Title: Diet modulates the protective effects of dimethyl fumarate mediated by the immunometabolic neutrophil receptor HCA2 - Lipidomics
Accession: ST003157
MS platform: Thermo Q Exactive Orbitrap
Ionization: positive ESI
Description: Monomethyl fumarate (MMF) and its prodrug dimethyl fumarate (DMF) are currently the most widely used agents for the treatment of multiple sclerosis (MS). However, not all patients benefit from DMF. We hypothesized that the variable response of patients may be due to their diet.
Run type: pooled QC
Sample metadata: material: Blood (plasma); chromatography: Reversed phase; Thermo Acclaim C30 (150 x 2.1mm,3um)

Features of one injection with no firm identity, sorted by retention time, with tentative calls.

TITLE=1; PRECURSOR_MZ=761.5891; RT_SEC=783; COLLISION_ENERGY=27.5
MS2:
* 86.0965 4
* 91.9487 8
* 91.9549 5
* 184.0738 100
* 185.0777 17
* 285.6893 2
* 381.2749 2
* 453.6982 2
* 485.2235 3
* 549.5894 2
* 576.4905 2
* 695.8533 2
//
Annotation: Probably PC 34:1, C42H82NO8P, as [M+H]+. The selected precursor is its M+1 isotope peak. (p = 0.87)

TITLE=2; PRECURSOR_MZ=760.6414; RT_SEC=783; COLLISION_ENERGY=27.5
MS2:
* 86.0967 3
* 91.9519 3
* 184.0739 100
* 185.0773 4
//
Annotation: Lipid SM 38:1;O2 (C43H87N2O6P, [M+H]+); chains and positions are not fixed. The selected precursor is its M+1 isotope peak. (p = 0.93) The spectrum may be mixed.

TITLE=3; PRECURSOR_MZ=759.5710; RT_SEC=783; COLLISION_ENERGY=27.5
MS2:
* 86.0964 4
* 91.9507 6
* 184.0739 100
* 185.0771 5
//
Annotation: Lipid PC 34:2 (C42H80NO8P, [M+H]+); chains and positions are not fixed. The selected precursor is its M+1 isotope peak. (p = 0.91) The spectrum may be mixed.

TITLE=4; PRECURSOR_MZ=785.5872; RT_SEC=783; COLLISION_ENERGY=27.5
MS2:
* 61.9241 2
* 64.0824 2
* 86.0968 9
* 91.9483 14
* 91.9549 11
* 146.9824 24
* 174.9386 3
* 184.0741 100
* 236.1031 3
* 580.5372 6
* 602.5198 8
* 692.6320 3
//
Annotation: Tentative composition C42H84NNaO8P+. The selected precursor is its M+1 isotope peak. (p = 0.59)

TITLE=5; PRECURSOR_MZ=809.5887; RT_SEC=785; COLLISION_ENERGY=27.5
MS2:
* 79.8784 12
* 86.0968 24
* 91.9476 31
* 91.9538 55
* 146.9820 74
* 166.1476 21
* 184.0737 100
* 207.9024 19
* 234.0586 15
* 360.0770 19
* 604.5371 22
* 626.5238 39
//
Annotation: Tentative composition C44H84NNaO8P+. The selected precursor is its M+1 isotope peak. (p = 0.66)

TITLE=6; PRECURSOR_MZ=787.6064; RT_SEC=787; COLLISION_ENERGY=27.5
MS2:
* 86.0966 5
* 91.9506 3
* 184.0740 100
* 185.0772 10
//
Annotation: Composition C44H85NO8P+; not identified further. Class: Glycerophospholipids. The selected precursor is its M+1 isotope peak. (p = 0.96)

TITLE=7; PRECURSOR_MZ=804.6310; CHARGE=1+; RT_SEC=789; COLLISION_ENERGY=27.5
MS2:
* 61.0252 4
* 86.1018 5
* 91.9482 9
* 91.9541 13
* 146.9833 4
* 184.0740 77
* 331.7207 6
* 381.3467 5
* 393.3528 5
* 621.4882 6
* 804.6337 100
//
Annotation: Probably PC 37:1, C45H88NO8P, as [M+H]+. The selected precursor is its M+2 isotope peak. (p = 0.77)

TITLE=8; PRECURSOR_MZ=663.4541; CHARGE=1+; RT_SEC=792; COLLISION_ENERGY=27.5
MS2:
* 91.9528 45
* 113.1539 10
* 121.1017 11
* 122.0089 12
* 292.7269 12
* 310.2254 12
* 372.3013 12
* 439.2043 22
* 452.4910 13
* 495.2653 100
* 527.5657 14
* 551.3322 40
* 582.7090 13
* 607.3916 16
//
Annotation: Likely Tris(2,4-di-tert-butylphenyl)phosphate, CC(C)(C)c1ccc(OP(=O)(Oc2ccc(C(C)(C)C)cc2C(C)(C)C)Oc2ccc(C(C)(C)C)cc2C(C)(C)C)c(C(C)(C)C)c1 (C42H63O4P, [M+H]+). (p = 0.73).
Possible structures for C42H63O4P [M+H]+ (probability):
Tris(2,4-di-tert-butylphenyl)phosphate, CC(C)(C)c1ccc(OP(=O)(Oc2ccc(C(C)(C)C)cc2C(C)(C)C)Oc2ccc(C(C)(C)C)cc2C(C)(C)C)c(C(C)(C)C)c1, p=73%
tris(3,5-ditert-butylphenyl) phosphate, CC(C)(C)c1cc(OP(=O)(Oc2cc(C(C)(C)C)cc(C(C)(C)C)c2)Oc2cc(C(C)(C)C)cc(C(C)(C)C)c2)cc(C(C)(C)C)c1, p=4%
none of these, p=23%
Assigned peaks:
121.1017 C9H13+
439.2043 C26H32O4P+
495.2653 C30H40O4P+ loss of C12H24
551.3322 C34H48O4P+ loss of C8H16
607.3916 C38H56O4P+ loss of C4H8

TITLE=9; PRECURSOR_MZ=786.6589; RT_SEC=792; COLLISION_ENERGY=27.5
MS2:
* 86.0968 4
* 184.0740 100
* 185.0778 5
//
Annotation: Probably SM 40:2;O2, C45H89N2O6P, as [M+H]+. The selected precursor is its M+1 isotope peak. (p = 0.88) The spectrum may be mixed.

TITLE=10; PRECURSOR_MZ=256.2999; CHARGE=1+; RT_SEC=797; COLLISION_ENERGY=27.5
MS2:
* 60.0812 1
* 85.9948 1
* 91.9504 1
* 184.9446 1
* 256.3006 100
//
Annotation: Composition C17H38N+; not identified further.

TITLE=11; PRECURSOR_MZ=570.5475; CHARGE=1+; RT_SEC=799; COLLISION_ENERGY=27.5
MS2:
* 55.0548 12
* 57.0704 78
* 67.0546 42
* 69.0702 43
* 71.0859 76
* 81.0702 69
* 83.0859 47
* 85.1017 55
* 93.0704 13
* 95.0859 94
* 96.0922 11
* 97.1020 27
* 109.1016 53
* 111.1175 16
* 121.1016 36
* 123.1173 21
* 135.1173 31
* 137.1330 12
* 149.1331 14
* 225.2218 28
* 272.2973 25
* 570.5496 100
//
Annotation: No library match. Formula candidates: C35H72NO4+ (score 0.60, explains 100%). If C35H72NO4+: peaks explained: 272.2973 C17H38NO+, 225.2218 C15H29O+, 149.1331 C11H17+, 137.1330 C10H17+, 135.1173 C10H15+, 123.1173 C9H15+, 121.1016 C9H13+, 111.1175 C8H15+, 109.1016 C8H13+, 97.1020 C7H13+, 95.0859 C7H11+, 93.0704 C7H9+, 85.1017 C6H13+, 83.0859 C6H11+, 81.0702 C6H9+, 71.0859 C5H11+, 69.0702 C5H9+, 67.0546 C5H7+, 57.0704 C4H9+, 55.0548 C4H7+.

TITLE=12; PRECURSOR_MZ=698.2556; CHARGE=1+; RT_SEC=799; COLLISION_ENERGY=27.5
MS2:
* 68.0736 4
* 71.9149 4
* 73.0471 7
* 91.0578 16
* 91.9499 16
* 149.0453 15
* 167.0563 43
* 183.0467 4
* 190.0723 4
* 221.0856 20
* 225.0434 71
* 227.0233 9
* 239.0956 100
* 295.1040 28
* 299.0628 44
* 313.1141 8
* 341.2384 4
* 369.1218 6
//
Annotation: Reads as siloxane background ion. (p = 0.95)

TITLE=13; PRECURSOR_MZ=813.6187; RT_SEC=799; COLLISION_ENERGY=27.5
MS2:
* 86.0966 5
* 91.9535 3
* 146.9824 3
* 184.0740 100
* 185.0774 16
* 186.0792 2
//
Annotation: Probably PC 38:3, C46H86NO8P, as [M+H]+. The selected precursor is its M+1 isotope peak. (p = 0.83)

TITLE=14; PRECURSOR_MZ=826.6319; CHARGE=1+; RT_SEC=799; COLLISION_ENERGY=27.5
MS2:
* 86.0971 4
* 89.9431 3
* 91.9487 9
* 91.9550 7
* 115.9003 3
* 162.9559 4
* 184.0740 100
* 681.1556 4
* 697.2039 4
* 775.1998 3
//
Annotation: Tentative composition C47H89NO8P+. Class: Glycerophospholipids. This scan alone may not settle the call. (p = 0.89).
Assigned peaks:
184.0740 C5H15NO4P+

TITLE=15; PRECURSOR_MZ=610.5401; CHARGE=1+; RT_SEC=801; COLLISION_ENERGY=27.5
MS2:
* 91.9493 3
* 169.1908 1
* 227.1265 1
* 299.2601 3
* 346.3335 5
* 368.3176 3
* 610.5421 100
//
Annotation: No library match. Formula candidates: C37H72NO5+ (score 0.60, explains 60%). If C37H72NO5+: fragments: 368.3176 C22H42NO3+, 346.3335 C20H44NO3+, 299.2601 C18H35O3+.

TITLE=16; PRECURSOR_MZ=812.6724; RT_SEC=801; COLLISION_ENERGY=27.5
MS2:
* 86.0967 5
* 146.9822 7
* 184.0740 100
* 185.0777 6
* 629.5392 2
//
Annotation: Probably SM 42:3;O2, C47H91N2O6P, as [M+H]+. The selected precursor is its M+1 isotope peak. (p = 0.83) The spectrum may be mixed.

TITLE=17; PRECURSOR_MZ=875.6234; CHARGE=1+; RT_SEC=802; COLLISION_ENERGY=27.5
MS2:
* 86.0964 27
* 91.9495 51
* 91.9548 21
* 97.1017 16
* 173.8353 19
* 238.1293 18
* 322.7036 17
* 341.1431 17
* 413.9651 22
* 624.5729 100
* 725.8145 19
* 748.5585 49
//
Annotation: Tentative composition C50H88N2O8P+. This ion alone may not settle the call. (p = 0.56).
Assigned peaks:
86.0964 C5H12N+
97.1017 C7H13+
624.5729 C42H74NO2+

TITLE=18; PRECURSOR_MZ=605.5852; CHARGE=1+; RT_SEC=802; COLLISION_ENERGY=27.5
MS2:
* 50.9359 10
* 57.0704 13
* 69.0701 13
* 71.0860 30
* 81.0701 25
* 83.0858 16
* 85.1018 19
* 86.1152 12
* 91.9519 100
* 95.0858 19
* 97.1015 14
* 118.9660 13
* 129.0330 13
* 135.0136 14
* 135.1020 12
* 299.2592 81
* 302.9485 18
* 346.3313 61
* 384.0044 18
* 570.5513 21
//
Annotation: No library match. Formula: undetermined. Mass differences fit H2O + NH3 to 570.5513.

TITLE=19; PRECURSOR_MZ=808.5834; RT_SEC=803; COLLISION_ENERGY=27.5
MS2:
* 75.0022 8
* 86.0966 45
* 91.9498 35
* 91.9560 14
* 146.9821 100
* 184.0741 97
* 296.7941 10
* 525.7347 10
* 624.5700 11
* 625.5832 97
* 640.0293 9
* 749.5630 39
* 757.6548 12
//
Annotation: Tentative composition C46H83NO8P+. Class: Glycerophospholipids. This scan alone may not settle the call. (p = 0.75) The spectrum may be mixed.
Assigned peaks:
86.0966 C5H12N+
184.0741 C5H15NO4P+

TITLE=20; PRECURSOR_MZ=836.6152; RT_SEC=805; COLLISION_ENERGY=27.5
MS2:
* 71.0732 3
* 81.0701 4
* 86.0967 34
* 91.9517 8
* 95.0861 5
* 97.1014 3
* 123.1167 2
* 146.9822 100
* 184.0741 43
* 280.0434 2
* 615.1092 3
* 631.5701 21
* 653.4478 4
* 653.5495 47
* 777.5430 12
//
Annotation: C46H88NNaO8P+; most likely C46H88NO8P as [M+Na]+. No structure assigned. Class: Glycerophospholipids. (p = 0.85).
Assigned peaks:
81.0701 C6H9+
86.0967 C5H12N+
95.0861 C7H11+
146.9822 C2H5NaO4P+
777.5430 C43H79NaO8P+ loss of C3H9N

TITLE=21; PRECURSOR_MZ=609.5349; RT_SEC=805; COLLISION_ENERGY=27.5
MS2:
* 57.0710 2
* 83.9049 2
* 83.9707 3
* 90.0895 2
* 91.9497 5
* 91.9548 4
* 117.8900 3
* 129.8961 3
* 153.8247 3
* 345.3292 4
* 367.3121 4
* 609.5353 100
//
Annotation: Reads as inorganic or metal-containing ion. (p = 0.65)

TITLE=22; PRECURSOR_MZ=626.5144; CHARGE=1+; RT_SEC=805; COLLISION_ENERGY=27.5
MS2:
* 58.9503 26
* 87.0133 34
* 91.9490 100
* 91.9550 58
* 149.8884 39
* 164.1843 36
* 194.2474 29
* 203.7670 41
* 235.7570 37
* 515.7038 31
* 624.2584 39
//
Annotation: Reads as inorganic or metal-containing ion. (p = 0.65)
